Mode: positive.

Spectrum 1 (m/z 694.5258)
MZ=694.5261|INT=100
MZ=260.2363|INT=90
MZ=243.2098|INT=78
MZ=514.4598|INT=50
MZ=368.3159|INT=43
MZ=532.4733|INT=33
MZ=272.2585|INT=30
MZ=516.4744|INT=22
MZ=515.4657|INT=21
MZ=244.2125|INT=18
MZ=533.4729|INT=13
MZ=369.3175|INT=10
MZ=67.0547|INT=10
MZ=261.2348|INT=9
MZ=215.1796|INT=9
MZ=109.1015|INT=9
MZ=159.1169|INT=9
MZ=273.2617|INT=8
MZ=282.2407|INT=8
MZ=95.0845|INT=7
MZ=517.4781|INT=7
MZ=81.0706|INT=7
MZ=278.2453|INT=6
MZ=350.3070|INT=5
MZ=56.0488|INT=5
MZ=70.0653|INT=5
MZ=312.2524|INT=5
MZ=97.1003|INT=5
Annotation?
A weak lead: HexCer 34:3;O3, C40H73NO9, [M+H-H2O]+. (p = 0.87). Retention time: 525 s.
Assigned peaks: 56.0488: C3H6N+; 67.0547: C5H7+; 70.0653: C4H8N+; 81.0706: C6H9+; 95.0845: C7H11+; 97.1003: C7H13+; 109.1015: C8H13+; 159.1169: C12H15+; 215.1796: C16H23+; 243.2098: C18H27+; 260.2363: C18H30N+; 272.2585: C16H34NO2+; 312.2524: C18H34NO3+; 350.3070: C22H40NO2+; 368.3159: C22H42NO3+; 514.4598: C34H60NO2+ (C6H12O6 lost); 532.4733: C34H62NO3+ (C6H10O5 lost); 533.4729: C38H61O+ (C2H11NO7 lost); 694.5261: precursor

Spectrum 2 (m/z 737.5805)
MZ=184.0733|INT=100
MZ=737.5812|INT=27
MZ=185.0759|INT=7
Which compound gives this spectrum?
Best ion formula, uncertain: C39H82N2O8P+. A better scan would help confirm this. (p = 0.76). Retention time: 527 s.
Assigned peaks: 184.0733: C5H15NO4P+; 737.5812: precursor

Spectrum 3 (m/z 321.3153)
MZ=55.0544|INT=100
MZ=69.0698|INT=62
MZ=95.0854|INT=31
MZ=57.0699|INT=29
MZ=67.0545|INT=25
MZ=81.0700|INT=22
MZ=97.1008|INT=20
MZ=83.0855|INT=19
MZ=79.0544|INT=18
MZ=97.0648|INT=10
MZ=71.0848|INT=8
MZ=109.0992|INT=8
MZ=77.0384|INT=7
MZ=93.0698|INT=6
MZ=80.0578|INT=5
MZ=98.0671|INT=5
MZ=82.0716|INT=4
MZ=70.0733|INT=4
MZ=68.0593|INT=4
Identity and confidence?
Likely formula C22H42O2 ([M+H-H2O]+, ion C22H41O+). (p = 0.82). Retention time: 528 s.
Assigned peaks: 55.0544: C4H7+; 57.0699: C4H9+; 67.0545: C5H7+; 69.0698: C5H9+; 71.0848: C5H11+; 77.0384: C6H5+; 79.0544: C6H7+; 81.0700: C6H9+; 83.0855: C6H11+; 93.0698: C7H9+; 95.0854: C7H11+; 97.0648: C6H9O+; 97.1008: C7H13+

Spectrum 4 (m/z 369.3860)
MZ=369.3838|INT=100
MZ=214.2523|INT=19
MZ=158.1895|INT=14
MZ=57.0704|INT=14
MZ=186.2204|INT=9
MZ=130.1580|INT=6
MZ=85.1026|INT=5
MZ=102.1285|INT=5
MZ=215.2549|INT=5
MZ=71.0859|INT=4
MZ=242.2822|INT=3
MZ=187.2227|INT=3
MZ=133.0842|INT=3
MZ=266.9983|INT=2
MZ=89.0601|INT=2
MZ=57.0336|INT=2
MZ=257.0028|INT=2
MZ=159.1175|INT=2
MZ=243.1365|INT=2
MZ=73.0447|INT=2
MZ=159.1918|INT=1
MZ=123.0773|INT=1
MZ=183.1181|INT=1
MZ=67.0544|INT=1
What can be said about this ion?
Likely formula C23H48N2O ([M+H]+, ion C23H49N2O+). A better scan would help confirm this. (p = 0.70). Retention time: 541 s.
Assigned peaks: 57.0336: C3H5O+; 57.0704: C4H9+; 67.0544: C5H7+; 71.0859: C5H11+; 102.1285: C6H16N+; 130.1580: C8H20N+; 158.1895: C10H24N+; 214.2523: C14H32N+ (C9H17NO lost); 369.3838: precursor

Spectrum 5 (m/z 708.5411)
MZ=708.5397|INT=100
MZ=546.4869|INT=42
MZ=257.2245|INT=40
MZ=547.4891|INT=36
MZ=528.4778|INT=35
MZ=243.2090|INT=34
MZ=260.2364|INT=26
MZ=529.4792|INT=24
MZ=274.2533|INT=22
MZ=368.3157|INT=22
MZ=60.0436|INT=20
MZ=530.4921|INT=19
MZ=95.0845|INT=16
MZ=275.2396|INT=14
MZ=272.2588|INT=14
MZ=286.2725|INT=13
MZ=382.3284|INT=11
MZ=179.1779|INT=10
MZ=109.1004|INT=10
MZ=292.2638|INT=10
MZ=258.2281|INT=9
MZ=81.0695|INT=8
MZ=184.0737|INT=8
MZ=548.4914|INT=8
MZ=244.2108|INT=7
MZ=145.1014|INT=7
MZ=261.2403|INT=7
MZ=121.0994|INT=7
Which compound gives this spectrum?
Likely formula C41H75NO9 ([M+H-H2O]+, ion C41H74NO8+). (p = 0.81). Retention time: 550 s.
Assigned peaks: 60.0436: C2H6NO+; 81.0695: C6H9+; 95.0845: C7H11+; 109.1004: C8H13+; 145.1014: C11H13+; 184.0737: C9H12O4+•; 260.2364: C18H30N+; 272.2588: C16H34NO2+; 274.2533: C19H32N+; 286.2725: C17H36NO2+; 292.2638: C19H34NO+; 368.3157: C22H42NO3+; 528.4778: C35H62NO2+ (C6H12O6 lost); 529.4792: C39H61+ (C2H13NO8 lost); 530.4921: C35H64NO2+ (C6H10O6 lost); 546.4869: C35H64NO3+ (C6H10O5 lost); 547.4891: C39H63O+ (C2H11NO7 lost); 708.5397: precursor

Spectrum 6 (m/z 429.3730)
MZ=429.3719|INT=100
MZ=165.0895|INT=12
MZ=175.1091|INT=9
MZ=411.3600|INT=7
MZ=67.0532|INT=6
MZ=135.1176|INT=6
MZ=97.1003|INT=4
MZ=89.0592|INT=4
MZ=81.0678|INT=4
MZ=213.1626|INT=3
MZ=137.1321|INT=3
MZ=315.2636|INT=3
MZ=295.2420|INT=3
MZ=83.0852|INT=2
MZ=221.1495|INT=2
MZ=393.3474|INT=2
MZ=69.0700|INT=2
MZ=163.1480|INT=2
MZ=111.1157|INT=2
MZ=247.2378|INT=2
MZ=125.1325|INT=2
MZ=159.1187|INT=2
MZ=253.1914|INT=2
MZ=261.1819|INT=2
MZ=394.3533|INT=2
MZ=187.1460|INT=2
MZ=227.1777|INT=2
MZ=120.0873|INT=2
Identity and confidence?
Best ion formula, uncertain: C29H49O2+. Retention time: 552 s.

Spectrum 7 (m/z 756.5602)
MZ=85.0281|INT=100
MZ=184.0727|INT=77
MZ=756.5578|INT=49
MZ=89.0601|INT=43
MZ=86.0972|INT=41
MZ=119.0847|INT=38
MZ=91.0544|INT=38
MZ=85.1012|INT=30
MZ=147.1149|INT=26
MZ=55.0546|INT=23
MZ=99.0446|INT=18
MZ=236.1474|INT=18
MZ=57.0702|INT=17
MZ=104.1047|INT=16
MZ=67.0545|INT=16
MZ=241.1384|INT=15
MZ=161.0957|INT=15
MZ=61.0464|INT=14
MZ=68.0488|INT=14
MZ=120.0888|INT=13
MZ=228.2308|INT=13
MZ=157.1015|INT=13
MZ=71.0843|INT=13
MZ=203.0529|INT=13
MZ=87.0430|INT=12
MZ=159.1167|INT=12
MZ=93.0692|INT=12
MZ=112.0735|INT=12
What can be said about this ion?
Small ions: 159.1167 C12H15+, 157.1015 C12H13+, 119.0847 C9H11+, 99.0446 C5H7O2+, 93.0692 C7H9+, 91.0544 C7H7+, 89.0601 C4H9O2+, 86.0972 C5H12N+, 85.1012 C6H13+, 85.0281 C4H5O2+, 68.0488 C4H6N+, 67.0545 C5H7+, 57.0702 C4H9+, 55.0546 C4H7+. Often a marker: 91.0544 (benzyl or tropylium), 89.0601 (polyethylene glycol unit); isomers are possible. Retention time: 552 s.

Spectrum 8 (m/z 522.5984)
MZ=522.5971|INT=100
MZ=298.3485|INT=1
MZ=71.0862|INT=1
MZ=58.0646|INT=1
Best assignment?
Best ion formula, uncertain: C36H76N+. (p = 0.90). Retention time: 561 s.
Possible structures (probability): hexadecyl-dimethyl-octadecylazanium, CCCCCCCCCCCCCCCCCC[N+](C)(C)CCCCCCCCCCCCCCCC as [M]+: 15%; N,N-Didodecyl-1-dodecanamine, CCCCCCCCCCCCN(CCCCCCCCCCCC)CCCCCCCCCCCC as [M+H]+: 6%; N-butyl-14-methyl-N-(14-methylpentadecyl)pentadecan-1-amine, CCCCN(CCCCCCCCCCCCCC(C)C)CCCCCCCCCCCCCC(C)C as [M+H]+: 6%; not listed: 73%
Assigned peaks: 58.0646: C3H8N+; 71.0862: C5H11+; 522.5971: precursor

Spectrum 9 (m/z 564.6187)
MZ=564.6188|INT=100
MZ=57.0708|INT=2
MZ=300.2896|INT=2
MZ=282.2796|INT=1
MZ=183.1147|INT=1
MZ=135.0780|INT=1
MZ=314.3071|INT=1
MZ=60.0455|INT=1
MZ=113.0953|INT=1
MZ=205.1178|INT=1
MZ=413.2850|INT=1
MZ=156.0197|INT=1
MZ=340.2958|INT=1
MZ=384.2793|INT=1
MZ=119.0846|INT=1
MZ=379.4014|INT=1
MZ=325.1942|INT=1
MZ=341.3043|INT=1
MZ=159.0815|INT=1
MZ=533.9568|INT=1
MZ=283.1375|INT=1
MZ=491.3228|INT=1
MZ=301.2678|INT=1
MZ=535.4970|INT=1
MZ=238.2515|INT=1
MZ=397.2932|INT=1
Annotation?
Best ion formula, uncertain: C37H78N3+. A better scan would help confirm this. Retention time: 568 s.

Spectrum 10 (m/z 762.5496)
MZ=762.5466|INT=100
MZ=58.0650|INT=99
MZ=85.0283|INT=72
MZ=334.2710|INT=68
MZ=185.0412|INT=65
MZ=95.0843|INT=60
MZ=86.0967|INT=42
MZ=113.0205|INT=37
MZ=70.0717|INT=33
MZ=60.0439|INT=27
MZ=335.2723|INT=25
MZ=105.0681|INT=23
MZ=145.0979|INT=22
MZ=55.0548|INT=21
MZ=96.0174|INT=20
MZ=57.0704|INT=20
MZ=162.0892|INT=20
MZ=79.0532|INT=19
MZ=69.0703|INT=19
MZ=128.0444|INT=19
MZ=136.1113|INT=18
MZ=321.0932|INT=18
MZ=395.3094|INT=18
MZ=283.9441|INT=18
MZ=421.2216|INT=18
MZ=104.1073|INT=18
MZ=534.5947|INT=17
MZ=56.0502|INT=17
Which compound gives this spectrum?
Small ions: 136.1113 C9H14N+, 104.1073 C5H14NO+, 86.0967 C5H12N+, 85.0283 C4H5O2+, 69.0703 C5H9+, 60.0439 C2H6NO+, 58.0650 C3H8N+, 57.0704 C4H9+, 56.0502 C3H6N+, 55.0548 C4H7+. Often a marker: 104.1073 (choline), 86.0967 (leucine or isoleucine immonium); isomers are possible. Retention time: 571 s.

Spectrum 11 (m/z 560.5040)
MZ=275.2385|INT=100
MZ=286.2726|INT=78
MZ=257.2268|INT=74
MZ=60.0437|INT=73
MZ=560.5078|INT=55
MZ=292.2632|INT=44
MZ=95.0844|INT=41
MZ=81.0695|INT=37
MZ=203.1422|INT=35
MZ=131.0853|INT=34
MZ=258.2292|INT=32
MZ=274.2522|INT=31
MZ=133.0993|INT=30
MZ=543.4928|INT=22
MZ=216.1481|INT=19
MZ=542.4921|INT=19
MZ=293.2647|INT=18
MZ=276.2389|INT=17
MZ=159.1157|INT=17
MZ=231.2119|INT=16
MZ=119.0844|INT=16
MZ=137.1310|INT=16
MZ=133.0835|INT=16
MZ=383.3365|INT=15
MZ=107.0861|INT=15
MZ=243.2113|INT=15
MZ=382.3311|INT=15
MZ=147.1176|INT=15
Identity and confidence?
Mass differences fit H2O to 542.4921. Small ions: 147.1176 C11H15+, 131.0853 C10H11+, 107.0861 C8H11+, 81.0695 C6H9+, 60.0437 C2H6NO+. Retention time: 577 s.

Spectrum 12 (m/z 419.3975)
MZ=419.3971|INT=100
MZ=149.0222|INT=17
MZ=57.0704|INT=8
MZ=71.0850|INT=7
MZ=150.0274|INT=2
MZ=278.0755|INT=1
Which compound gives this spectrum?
Small ions: 71.0850 C5H11+, 57.0704 C4H9+. Retention time: 585 s.

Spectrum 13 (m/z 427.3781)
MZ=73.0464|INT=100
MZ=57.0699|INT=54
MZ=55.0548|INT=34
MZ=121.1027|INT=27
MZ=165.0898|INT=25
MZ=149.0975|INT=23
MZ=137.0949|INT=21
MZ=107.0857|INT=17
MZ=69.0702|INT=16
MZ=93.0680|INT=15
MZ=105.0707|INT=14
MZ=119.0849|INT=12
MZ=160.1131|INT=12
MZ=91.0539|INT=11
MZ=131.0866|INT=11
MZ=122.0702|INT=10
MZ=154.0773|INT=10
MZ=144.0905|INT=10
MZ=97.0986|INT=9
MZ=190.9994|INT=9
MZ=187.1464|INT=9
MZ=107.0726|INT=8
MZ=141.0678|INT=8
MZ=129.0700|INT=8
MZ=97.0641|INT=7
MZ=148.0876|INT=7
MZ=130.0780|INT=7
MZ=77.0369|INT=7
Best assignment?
Best ion formula, uncertain: C26H51O4+. A better scan would help confirm this. Retention time: 610 s.

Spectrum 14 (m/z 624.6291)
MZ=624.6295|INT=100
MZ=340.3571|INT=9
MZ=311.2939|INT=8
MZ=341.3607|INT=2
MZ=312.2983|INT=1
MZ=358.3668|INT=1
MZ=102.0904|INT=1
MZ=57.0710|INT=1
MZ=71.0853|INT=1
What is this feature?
[M+H]+ of C40H81NO3; probably 2-[2-hydroxyethyl(octadecyl)amino]ethyl octadecanoate, CCCCCCCCCCCCCCCCCCN(CCO)CCOC(=O)CCCCCCCCCCCCCCCCC or a near isomer. Likely class: Fatty Acyls. (p = 0.71). Retention time: 617 s.
Possible structures for C40H81NO3 [M+H]+ (probability): 2-[2-hydroxyethyl(octadecyl)amino]ethyl octadecanoate, CCCCCCCCCCCCCCCCCCN(CCO)CCOC(=O)CCCCCCCCCCCCCCCCC: 71%; not listed: 29%
Assigned peaks: 71.0853: C5H11+; 102.0904: C5H12NO+; 311.2939: C20H39O2+; 340.3571: C22H46NO+; 358.3668: C22H48NO2+; 624.6295: precursor

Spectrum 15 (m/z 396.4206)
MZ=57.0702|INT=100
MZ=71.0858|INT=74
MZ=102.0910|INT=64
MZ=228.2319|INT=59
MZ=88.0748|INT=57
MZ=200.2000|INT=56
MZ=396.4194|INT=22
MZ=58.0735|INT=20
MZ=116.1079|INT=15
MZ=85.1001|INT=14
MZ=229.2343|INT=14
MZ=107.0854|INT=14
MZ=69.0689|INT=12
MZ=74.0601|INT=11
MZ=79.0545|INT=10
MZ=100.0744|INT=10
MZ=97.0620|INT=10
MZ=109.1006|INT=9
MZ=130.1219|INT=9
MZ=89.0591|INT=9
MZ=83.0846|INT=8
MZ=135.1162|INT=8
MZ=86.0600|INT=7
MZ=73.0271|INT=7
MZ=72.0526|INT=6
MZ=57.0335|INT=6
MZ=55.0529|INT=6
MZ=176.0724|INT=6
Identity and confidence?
Likely formula C26H53NO ([M+H]+, ion C26H54NO+). Likely class: Fatty Acyls. A better scan would help confirm this. (p = 0.85). Retention time: 632 s.
Possible structures for C26H53NO [M+H]+ (probability): Hexacosanamide, CCCCCCCCCCCCCCCCCCCCCCCCCC(N)=O: 29%; not listed: 71%
Assigned peaks: 57.0335: C3H5O+; 57.0702: C4H9+; 69.0689: C5H9+; 71.0858: C5H11+; 74.0601: C3H8NO+; 79.0545: C6H7+; 83.0846: C6H11+; 86.0600: C4H8NO+; 88.0748: C4H10NO+; 102.0910: C5H12NO+; 107.0854: C8H11+; 109.1006: C8H13+; 116.1079: C6H14NO+; 130.1219: C7H16NO+; 135.1162: C10H15+; 200.2000: C12H26NO+ (C14H28 lost); 228.2319: C14H30NO+ (C12H24 lost); 396.4194: precursor

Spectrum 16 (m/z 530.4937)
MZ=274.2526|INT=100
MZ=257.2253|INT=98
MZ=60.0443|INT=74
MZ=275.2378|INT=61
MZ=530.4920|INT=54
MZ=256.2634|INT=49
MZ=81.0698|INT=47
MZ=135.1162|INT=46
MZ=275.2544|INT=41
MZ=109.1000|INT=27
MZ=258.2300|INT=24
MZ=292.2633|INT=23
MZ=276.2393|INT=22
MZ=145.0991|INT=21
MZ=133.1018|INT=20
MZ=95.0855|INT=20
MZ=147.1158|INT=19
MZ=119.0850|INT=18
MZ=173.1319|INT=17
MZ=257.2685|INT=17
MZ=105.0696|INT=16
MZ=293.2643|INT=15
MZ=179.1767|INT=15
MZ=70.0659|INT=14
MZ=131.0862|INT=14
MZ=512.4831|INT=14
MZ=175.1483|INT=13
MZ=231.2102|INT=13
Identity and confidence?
Best ion formula, uncertain: C35H64NO2+. A better scan would help confirm this. (p = 0.86). Retention time: 644 s.
Assigned peaks: 60.0443: C2H6NO+; 70.0659: C4H8N+; 81.0698: C6H9+; 95.0855: C7H11+; 105.0696: C8H9+; 119.0850: C9H11+; 131.0862: C10H11+; 133.1018: C10H13+; 135.1162: C10H15+; 147.1158: C11H15+; 173.1319: C13H17+; 175.1483: C13H19+; 231.2102: C17H27+; 256.2634: C16H34NO+; 257.2253: C19H29+; 274.2526: C19H32N+; 275.2378: C19H31O+; 292.2633: C19H34NO+; 512.4831: C35H62NO+ (H2O lost); 530.4920: precursor

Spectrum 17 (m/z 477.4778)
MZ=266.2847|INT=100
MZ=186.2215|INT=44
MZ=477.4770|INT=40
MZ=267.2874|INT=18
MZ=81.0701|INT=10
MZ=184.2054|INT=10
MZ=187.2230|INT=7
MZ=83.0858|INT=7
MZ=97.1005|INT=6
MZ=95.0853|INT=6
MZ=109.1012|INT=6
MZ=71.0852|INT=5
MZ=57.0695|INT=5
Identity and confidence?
Likely formula C31H60N2O ([M+H]+, ion C31H61N2O+). (p = 0.88). Retention time: 659 s.
Possible structures for C31H60N2O [M+H]+ (probability): CCCCCC=CCC=CCCCCCCCCNC(=O)NCCCCCCCCCCCC (in silico): 19%; not listed: 81%
Assigned peaks: 57.0695: C4H9+; 71.0852: C5H11+; 81.0701: C6H9+; 83.0858: C6H11+; 95.0853: C7H11+; 97.1005: C7H13+; 109.1012: C8H13+; 184.2054: C12H26N+; 186.2215: C12H28N+; 266.2847: C18H36N+; 477.4770: precursor

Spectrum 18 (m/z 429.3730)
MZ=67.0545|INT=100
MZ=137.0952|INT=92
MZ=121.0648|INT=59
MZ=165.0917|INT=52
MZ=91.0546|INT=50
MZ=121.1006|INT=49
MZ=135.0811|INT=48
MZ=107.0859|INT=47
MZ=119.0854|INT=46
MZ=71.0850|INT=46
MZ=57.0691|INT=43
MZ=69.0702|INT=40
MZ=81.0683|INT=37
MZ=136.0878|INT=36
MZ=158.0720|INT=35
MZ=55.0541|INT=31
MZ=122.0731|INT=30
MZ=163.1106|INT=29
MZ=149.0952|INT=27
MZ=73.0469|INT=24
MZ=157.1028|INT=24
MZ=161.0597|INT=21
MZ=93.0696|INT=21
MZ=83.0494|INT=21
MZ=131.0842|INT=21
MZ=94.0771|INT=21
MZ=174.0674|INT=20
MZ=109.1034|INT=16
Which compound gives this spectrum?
Ion formula C29H49O2+; adduct and structure open. A better scan would help confirm this. (p = 0.96). Retention time: 659 s.
Assigned peaks: 55.0541: C4H7+; 57.0691: C4H9+; 67.0545: C5H7+; 69.0702: C5H9+; 71.0850: C5H11+; 83.0494: C5H7O+; 91.0546: C7H7+; 93.0696: C7H9+; 107.0859: C8H11+; 119.0854: C9H11+; 121.0648: C8H9O+; 121.1006: C9H13+; 122.0731: C8H10O+•; 135.0811: C9H11O+; 136.0878: C9H12O+•; 137.0952: C9H13O+; 149.0952: C10H13O+; 158.0720: C11H10O+•; 161.0597: C10H9O2+; 165.0917: C10H13O2+

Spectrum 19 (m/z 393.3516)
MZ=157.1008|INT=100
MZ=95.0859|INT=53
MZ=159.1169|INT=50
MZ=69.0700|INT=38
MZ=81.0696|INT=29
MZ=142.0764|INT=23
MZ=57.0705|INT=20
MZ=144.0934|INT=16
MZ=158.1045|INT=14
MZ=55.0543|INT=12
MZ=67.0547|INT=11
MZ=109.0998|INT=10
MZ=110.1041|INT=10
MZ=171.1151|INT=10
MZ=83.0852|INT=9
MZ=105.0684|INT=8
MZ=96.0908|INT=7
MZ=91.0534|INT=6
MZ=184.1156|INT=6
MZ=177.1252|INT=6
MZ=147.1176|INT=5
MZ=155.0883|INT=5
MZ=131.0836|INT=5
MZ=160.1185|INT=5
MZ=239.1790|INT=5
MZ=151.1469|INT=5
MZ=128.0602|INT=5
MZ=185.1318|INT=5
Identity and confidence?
Candidate ion formulas, none certain: C29H45+ (score 0.74, explains 67%). Under C29H45+: main product ions: 239.1790 C18H23+, 185.1318 C14H17+, 159.1169 C12H15+, 157.1008 C12H13+, 147.1176 C11H15+, 95.0859 C7H11+, 91.0534 C7H7+, 83.0852 C6H11+, 81.0696 C6H9+, 69.0700 C5H9+, 67.0547 C5H7+, 57.0705 C4H9+, 55.0543 C4H7+. Retention time: 666 s.

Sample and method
Species: Tunicata
Acquired on: 6545 Q-TOF LC/MS
Preparation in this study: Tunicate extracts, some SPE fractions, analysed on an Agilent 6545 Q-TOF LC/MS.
Method: Agilent 6545 Q-TOF LC/MS
Material: tunicate
Study: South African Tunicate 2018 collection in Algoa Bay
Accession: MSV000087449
